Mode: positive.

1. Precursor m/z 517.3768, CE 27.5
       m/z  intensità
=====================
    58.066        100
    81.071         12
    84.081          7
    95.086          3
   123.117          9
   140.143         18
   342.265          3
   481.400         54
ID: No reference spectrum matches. No confident formula. Losses from the precursor: HCl to 481.400. Low-mass fragments fit 140.143 C9H18N+, 123.117 C9H15+, 84.081 C5H10N+.

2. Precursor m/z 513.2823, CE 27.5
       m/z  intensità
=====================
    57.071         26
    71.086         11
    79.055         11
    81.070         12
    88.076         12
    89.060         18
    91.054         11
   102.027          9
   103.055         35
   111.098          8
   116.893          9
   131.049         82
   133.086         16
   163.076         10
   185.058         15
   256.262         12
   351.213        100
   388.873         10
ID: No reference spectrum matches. No confident formula. Low-mass fragments fit 133.086 C6H13O3+, 103.055 C8H7+, 91.054 C7H7+, 89.060 C4H9O2+, 88.076 C4H10NO+, 81.070 C6H9+, 71.086 C5H11+. Often a marker: 133.086 (polyethylene glycol unit), 89.060 (polyethylene glycol unit); isomers are possible.

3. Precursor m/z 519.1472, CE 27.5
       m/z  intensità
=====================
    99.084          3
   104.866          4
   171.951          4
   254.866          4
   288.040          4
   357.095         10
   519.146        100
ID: Tentative composition C23H28NaO12+.

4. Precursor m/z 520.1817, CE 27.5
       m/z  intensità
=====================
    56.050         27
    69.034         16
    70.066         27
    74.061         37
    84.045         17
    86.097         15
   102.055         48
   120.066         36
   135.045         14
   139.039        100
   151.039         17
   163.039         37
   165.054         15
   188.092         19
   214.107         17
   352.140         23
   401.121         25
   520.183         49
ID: Tentative composition C25H30NO11+. Estimated probability 0.83.
Fragment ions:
  56.050: C3H6N+
  69.034: C4H5O+
  70.066: C4H8N+
  74.061: C3H8NO+
  84.045: C4H6NO+
  86.097: C5H12N+
  102.055: C4H8NO2+
  120.066: C4H10NO3+
  135.045: C8H7O2+
  139.039: C7H7O3+
  151.039: C8H7O3+
  163.039: C9H7O3+
  188.092: C8H14NO4+
  214.107: C10H16NO4+
  352.140: C17H22NO7+ loss of C8H8O4
  520.183: precursor

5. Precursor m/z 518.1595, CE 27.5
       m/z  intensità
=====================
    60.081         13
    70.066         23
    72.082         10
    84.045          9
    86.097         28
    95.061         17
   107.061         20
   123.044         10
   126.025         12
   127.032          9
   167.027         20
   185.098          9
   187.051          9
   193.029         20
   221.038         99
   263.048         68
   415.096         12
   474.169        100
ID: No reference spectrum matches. Candidate ion formulas, none certain: C24H28N3O8S+ (75% of fragment height). Losses from the precursor: CO2 to 474.169. Low-mass fragments fit 123.044 C7H7O2+, 107.061 C6H7N2+, 95.061 C5H7N2+.

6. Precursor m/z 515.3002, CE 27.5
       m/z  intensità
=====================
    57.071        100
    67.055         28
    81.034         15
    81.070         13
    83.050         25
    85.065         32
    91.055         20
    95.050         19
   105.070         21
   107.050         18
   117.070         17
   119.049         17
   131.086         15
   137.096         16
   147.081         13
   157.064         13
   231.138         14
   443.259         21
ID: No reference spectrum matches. No confident formula. Low-mass fragments fit 137.096 C9H13O+, 131.086 C10H11+, 117.070 C9H9+, 107.050 C7H7O+, 105.070 C8H9+, 95.050 C6H7O+, 91.055 C7H7+, 85.065 C5H9O+, 83.050 C5H7O+, 81.070 C6H9+. Often a marker: 91.055 (benzyl or tropylium); isomers are possible.

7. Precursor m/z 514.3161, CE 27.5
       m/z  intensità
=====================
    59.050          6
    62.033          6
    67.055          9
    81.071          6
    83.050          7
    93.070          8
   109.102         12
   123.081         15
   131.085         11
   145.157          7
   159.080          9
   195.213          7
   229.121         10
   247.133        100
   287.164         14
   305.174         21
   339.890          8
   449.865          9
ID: Tentative composition C30H44NO6+. Estimated probability 0.76.
Fragment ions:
  59.050: C3H7O+
  67.055: C5H7+
  81.071: C6H9+
  83.050: C5H7O+
  93.070: C7H9+
  109.102: C8H13+
  123.081: C8H11O+
  131.085: C10H11+
  159.080: C11H11O+
  247.133: C15H19O3+
  287.164: C18H23O3+
  305.174: C18H25O4+

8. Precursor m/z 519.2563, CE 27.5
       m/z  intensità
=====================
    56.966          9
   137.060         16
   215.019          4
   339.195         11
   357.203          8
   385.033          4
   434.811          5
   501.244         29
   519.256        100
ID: Likely formula C26H40O9 ([M+Na]+, ion C26H40NaO9+).

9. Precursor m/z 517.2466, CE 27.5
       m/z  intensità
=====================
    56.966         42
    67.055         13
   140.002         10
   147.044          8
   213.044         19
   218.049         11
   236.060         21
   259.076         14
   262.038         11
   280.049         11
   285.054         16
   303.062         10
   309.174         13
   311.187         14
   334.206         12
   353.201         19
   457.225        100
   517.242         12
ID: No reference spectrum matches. No confident formula. Losses from the precursor: C2H4O2 to 457.225. Low-mass fragments fit 67.055 C5H7+.

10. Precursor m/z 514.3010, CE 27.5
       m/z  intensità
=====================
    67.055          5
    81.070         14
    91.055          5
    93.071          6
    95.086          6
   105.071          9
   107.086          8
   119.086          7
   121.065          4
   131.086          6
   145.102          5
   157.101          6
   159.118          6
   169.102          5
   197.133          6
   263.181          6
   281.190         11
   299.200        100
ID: Likely formula C26H40O9 ([M+NH4]+, ion C26H44NO9+). Some main peaks are unassigned, so the spectrum may be mixed.

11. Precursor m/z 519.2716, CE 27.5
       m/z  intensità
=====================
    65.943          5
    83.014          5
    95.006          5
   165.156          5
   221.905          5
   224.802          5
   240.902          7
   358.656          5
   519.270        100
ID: Likely formula C30H40O6 ([M+Na]+, ion C30H40NaO6+).

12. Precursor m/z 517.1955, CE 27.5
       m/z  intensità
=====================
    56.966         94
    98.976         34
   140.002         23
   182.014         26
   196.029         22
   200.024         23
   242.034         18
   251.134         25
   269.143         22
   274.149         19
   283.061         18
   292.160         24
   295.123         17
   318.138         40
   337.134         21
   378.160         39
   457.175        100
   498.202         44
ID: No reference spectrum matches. No confident formula. Losses from the precursor: C2H4O2 to 457.175, C6H12O6 to 337.134.

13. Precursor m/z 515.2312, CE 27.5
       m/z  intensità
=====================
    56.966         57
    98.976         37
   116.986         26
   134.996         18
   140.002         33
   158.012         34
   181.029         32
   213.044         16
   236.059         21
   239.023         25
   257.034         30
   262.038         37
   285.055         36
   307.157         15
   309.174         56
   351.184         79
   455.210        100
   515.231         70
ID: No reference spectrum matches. No confident formula. Losses from the precursor: C2H4O2 to 455.210.

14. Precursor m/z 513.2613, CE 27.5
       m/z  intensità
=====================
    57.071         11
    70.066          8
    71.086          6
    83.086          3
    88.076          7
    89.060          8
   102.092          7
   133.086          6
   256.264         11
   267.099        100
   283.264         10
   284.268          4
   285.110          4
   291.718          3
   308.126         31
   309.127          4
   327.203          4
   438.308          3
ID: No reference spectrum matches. No confident formula. Low-mass fragments fit 133.086 C6H13O3+, 102.092 C5H12NO+, 89.060 C4H9O2+, 71.086 C5H11+.

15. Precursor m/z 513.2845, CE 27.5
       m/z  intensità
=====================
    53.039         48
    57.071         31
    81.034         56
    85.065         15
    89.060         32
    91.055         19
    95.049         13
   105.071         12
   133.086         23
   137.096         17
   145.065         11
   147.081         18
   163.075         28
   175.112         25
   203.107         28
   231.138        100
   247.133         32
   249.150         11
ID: Tentative composition C30H41O7+. Estimated probability 0.63.
Fragment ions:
  53.039: C4H5+
  57.071: C4H9+
  81.034: C5H5O+
  85.065: C5H9O+
  91.055: C7H7+
  95.049: C6H7O+
  105.071: C8H9+
  137.096: C9H13O+
  145.065: C10H9O+
  147.081: C10H11O+
  163.075: C10H11O2+
  175.112: C12H15O+
  203.107: C13H15O2+
  231.138: C15H19O2+
  247.133: C15H19O3+
  249.150: C15H21O3+

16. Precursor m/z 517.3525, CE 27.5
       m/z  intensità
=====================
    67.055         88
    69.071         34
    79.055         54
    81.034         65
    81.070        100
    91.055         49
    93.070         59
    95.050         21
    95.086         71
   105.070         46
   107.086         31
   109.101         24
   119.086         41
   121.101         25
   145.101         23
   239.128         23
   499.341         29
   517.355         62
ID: Tentative composition C31H49O6+.
Fragment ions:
  67.055: C5H7+
  69.071: C5H9+
  79.055: C6H7+
  81.034: C5H5O+
  81.070: C6H9+
  91.055: C7H7+
  93.070: C7H9+
  95.050: C6H7O+
  95.086: C7H11+
  105.070: C8H9+
  107.086: C8H11+
  109.101: C8H13+
  119.086: C9H11+
  121.101: C9H13+
  145.101: C11H13+
  239.128: C13H19O4+
  499.341: C31H47O5+ loss of H2O
  517.355: precursor

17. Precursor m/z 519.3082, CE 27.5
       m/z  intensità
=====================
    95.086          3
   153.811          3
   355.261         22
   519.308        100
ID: Tentative composition C31H44NaO5+. Estimated probability 0.75.
Fragment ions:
  95.086: C7H11+
  355.261: C22H36NaO2+ loss of C9H8O3
  519.308: precursor

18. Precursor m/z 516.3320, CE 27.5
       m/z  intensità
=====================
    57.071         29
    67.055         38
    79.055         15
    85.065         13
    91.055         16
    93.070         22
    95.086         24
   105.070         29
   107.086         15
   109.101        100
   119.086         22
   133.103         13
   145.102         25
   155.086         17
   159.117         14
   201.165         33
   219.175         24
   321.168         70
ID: Tentative composition C30H46NO6+. Estimated probability 0.83.
Fragment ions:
  57.071: C4H9+
  67.055: C5H7+
  79.055: C6H7+
  85.065: C5H9O+
  91.055: C7H7+
  93.070: C7H9+
  95.086: C7H11+
  105.070: C8H9+
  107.086: C8H11+
  109.101: C8H13+
  119.086: C9H11+
  145.102: C11H13+
  155.086: C12H11+
  159.117: C12H15+
  201.165: C15H21+
  219.175: C15H23O+

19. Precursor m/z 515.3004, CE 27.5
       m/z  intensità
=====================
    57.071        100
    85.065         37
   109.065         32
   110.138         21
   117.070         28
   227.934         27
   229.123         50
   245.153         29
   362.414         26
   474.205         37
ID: Tentative composition C30H43O7+. Estimated probability 0.79.
Fragment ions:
  57.071: C4H9+
  85.065: C5H9O+
  109.065: C7H9O+
  117.070: C9H9+
  229.123: C15H17O2+
Possible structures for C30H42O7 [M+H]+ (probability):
  CCCCC(=O)OCC(=O)C1(OC(=O)CC)CCC2C3CC(C)C4=CC(=O)C=CC4(C)C3C(O)CC21C (0.14)
  CCC(=O)OC1(C(=O)COC(=O)CC(C)C)CCC2C3CC(C)C4=CC(=O)C=CC4(C)C3C(O)CC21C (0.05)
  CCCCC(=O)OC(C)C(=O)OCC(=O)C1CCC2C3CC(C)C4=CC(=O)C=CC4(C)C3C(O)CC12C (0.05)
  CC(C)CC(=O)OC(C)C(=O)OCC(=O)C1CCC2C3CC(C)C4=CC(=O)C=CC4(C)C3C(O)CC12C (0.05)
  none of these (0.71)

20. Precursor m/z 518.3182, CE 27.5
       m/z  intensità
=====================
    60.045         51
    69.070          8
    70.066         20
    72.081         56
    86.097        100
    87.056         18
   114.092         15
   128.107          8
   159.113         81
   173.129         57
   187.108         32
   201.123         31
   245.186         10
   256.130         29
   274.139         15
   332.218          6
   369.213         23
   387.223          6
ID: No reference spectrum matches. No confident formula. Low-mass fragments fit 173.129 C8H17N2O2+, 159.113 C7H15N2O2+, 128.107 C7H14NO+, 114.092 C6H12NO+, 87.056 C3H7N2O+, 86.097 C5H12N+, 69.070 C5H9+. Often a marker: 86.097 (leucine or isoleucine immonium); isomers are possible.

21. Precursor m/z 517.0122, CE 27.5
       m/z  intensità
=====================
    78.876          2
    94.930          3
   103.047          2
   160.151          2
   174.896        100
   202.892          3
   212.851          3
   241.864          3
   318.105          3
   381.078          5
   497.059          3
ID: Reads as inorganic or metal-containing ion. Estimated probability 0.80.

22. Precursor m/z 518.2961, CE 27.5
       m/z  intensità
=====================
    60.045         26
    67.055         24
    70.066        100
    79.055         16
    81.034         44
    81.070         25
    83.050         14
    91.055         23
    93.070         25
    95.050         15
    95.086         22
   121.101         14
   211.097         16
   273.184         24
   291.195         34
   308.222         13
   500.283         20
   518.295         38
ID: Tentative composition C25H44NO10+. Estimated probability 0.57.
Fragment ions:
  60.045: C2H6NO+
  67.055: C5H7+
  70.066: C4H8N+
  79.055: C6H7+
  81.034: C5H5O+
  81.070: C6H9+
  83.050: C5H7O+
  91.055: C7H7+
  93.070: C7H9+
  95.050: C6H7O+
  95.086: C7H11+
  121.101: C9H13+
  211.097: C11H15O4+
  273.184: C18H25O2+
  291.195: C18H27O3+
  308.222: C18H30NO3+
  518.295: precursor

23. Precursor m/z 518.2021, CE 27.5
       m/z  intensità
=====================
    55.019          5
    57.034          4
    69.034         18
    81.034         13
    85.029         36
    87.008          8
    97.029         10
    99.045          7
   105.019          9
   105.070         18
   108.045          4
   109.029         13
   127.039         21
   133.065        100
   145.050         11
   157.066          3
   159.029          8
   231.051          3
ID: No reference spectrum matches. No confident formula. Low-mass fragments fit 159.029 C6H7O5+, 145.050 C6H9O4+, 127.039 C6H7O3+, 109.029 C6H5O2+, 105.070 C8H9+, 97.029 C5H5O2+, 85.029 C4H5O2+.

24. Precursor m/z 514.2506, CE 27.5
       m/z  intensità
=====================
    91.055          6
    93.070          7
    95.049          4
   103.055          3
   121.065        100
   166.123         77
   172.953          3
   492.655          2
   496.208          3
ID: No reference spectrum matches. Candidate ion formulas, none certain: C21H40NO13+ (82% of fragment height). Low-mass fragments fit 166.123 C10H16NO+, 121.065 C8H9O+, 93.070 C7H9+, 91.055 C7H7+.

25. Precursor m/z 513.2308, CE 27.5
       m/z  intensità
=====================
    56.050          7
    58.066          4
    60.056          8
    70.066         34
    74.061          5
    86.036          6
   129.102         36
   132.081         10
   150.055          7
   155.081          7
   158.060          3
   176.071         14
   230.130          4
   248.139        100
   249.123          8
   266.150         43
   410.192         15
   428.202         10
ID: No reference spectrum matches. No confident formula. Low-mass fragments fit 132.081 C9H10N+, 129.102 C6H13N2O+.

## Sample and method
Species named by the depositors: Ginkgo biloba
Mass spectrometer: Q Exactive
Study: Reference metabolome of Ginkgo biloba, several tissues, redundant spectra removed
